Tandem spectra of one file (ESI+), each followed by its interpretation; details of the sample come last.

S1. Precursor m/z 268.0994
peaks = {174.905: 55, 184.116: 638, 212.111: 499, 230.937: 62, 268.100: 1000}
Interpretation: Tentative composition C16H14NO3+. Much of the strong signal is not assigned to this ion. It comes off at 5.4 min.

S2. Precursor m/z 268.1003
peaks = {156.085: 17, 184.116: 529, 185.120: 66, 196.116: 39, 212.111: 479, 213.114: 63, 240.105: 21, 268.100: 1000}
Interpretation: Tentative composition C16H14NO3+. A better scan would help confirm this. Much of the strong signal is not assigned to this ion. It comes off at 5.7 min.

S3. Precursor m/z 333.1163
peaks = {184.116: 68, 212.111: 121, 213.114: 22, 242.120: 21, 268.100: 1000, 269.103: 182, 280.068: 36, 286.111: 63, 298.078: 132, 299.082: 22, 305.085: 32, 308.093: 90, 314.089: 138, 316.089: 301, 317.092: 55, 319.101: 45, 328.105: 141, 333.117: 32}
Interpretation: Reads as metal adduct ion. It comes off at 5.8 min.

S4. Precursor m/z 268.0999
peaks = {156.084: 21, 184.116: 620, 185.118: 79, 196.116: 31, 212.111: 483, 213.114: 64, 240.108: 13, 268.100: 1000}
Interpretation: Tentative composition C16H14NO3+. A better scan would help confirm this. Much of the strong signal is not assigned to this ion. It comes off at 5.8 min.

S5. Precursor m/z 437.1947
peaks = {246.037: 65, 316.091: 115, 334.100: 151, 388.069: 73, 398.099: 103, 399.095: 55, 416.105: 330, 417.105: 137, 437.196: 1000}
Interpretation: Tentative composition C24H30NaO6+. A better scan would help confirm this. It comes off at 5.9 min.

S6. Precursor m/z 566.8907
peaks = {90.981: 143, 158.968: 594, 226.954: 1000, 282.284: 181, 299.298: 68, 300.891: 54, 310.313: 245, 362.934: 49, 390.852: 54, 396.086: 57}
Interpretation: Reads as inorganic or metal-containing ion. It comes off at 10.5 min.

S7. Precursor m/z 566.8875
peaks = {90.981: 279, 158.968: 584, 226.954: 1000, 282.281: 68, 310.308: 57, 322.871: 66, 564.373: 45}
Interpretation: Reads as inorganic or metal-containing ion. It comes off at 11.0 min.

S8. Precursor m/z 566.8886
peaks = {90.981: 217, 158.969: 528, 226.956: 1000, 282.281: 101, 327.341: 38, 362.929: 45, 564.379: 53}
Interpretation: Reads as inorganic or metal-containing ion. It comes off at 11.0 min.

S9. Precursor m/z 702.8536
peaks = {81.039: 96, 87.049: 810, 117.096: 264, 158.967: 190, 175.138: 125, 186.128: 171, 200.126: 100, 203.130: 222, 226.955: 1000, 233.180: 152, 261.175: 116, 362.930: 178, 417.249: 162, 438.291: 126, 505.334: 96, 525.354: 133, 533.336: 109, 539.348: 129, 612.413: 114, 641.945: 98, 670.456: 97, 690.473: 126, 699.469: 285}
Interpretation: Likely salt cluster ion: C7H14O21P2Na9+. A better scan would help confirm this. It comes off at 11.4 min.

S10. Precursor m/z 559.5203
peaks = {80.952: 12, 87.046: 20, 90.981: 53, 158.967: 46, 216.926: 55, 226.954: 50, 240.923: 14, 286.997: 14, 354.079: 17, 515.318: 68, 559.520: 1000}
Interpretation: Reads as inorganic or metal-containing ion. It comes off at 11.4 min.

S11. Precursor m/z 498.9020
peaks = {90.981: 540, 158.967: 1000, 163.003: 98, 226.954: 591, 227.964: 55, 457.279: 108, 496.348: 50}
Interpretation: Likely salt cluster ion: C7H3O10F6Na6+. It comes off at 11.9 min.

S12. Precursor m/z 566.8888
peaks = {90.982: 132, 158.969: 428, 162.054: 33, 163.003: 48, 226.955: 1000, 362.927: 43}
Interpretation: Reads as inorganic or metal-containing ion. It comes off at 11.9 min.

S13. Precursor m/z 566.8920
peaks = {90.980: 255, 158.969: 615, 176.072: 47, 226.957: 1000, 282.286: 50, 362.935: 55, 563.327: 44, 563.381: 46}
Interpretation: Reads as inorganic or metal-containing ion. It comes off at 12.0 min.

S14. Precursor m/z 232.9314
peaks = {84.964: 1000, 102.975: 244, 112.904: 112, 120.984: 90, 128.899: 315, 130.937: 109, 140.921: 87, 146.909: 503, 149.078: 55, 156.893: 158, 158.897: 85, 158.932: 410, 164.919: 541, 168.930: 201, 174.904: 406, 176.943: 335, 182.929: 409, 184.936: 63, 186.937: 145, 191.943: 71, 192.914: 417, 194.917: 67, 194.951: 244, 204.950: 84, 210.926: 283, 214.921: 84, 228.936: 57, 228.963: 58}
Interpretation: Reads as inorganic or metal-containing ion. It comes off at 12.4 min.

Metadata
Instrument: impact
Study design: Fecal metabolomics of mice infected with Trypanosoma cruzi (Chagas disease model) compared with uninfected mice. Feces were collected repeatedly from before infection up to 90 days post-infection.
Method: LC-MS C18 positive ESI, maXis Impact
Run type: pooled QC
Accession: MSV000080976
